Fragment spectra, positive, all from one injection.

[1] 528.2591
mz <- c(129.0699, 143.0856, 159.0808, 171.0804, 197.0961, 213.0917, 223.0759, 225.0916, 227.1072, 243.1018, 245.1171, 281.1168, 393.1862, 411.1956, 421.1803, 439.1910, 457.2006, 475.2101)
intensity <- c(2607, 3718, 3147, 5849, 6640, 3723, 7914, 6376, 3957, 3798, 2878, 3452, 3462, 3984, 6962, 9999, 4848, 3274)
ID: Ion C29H38NO8+, likely [M+NH4]+ of C29H34O8; structure open. tR 499 s.
Peak formulas, by exact mass: m/z 457.2006 C29H29O5+ (H9NO3 lost) | m/z 439.1910 C29H27O4+ (H11NO4 lost) | m/z 411.1956 C28H27O3+ | m/z 393.1862 C28H25O2+ | m/z 281.1168 C18H17O3+ | m/z 245.1171 C15H17O3+ | m/z 243.1018 C15H15O3+ | m/z 227.1072 C15H15O2+ | m/z 225.0916 C15H13O2+ | m/z 223.0759 C15H11O2+ | m/z 213.0917 C14H13O2+ | m/z 197.0961 C14H13O+ | m/z 171.0804 C12H11O+ | m/z 159.0808 C11H11O+ | m/z 143.0856 C11H11+ | m/z 129.0699 C10H9+

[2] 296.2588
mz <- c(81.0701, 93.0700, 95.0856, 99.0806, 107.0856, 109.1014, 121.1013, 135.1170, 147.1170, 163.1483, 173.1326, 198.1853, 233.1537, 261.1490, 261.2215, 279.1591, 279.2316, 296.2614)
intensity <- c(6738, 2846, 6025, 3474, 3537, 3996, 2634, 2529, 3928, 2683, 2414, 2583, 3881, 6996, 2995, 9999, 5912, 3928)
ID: Tentative composition C18H34NO2+. tR 461 s.
Peak formulas, by exact mass: m/z 296.2614 C18H34NO2+ precursor | m/z 279.2316 C18H31O2+ (NH3 lost) | m/z 261.2215 C18H29O+ (H2O + NH3 lost) | m/z 198.1853 C12H24NO+ (C6H10O lost) | m/z 163.1483 C12H19+ | m/z 147.1170 C11H15+ | m/z 135.1170 C10H15+ | m/z 121.1013 C9H13+ | m/z 109.1014 C8H13+ | m/z 107.0856 C8H11+ | m/z 99.0806 C6H11O+ | m/z 95.0856 C7H11+ | m/z 93.0700 C7H9+ | m/z 81.0701 C6H9+

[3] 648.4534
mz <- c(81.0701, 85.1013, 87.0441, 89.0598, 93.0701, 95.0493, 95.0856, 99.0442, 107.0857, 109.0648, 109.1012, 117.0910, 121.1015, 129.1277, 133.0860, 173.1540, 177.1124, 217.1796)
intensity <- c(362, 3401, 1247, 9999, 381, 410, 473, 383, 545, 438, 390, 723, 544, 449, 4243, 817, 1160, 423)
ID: Tentatively CCCCCCOCCOCCOCCOCCOCCOCCOCCOCCOCCOCCOCCOCCO (C30H62O13, [M+NH4]+). Class: Organooxygen compounds. tR 514 s.
Candidates for C30H62O13 [M+NH4]+, with the chance of each: CCCCCCOCCOCCOCCOCCOCCOCCOCCOCCOCCOCCOCCOCCO, p=0.50 | CCC(C)CCOCCOCCOCCOCCOCCOCCOCCOCCOCCOCCOCCOCCO (in silico), p=0.03 | not listed, p=0.47
Peak formulas, by exact mass: m/z 217.1796 C12H25O3+ | m/z 177.1124 C8H17O4+ | m/z 173.1540 C10H21O2+ | m/z 133.0860 C6H13O3+ | m/z 129.1277 C8H17O+ | m/z 121.1015 C9H13+ | m/z 117.0910 C6H13O2+ | m/z 109.0648 C7H9O+ | m/z 107.0857 C8H11+ | m/z 95.0856 C7H11+ | m/z 95.0493 C6H7O+ | m/z 89.0598 C4H9O2+ | m/z 87.0441 C4H7O2+ | m/z 85.1013 C6H13+

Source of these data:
Source given for the study: environmental samples
Acquired on: Q Exactive
Study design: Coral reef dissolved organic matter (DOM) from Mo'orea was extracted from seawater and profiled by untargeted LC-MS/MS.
Method: Q Exactive LC-MS/MS, PPL extract
Material: seawater DOM (PPL extract)
Setting: coral reef, Mo'orea
Dataset: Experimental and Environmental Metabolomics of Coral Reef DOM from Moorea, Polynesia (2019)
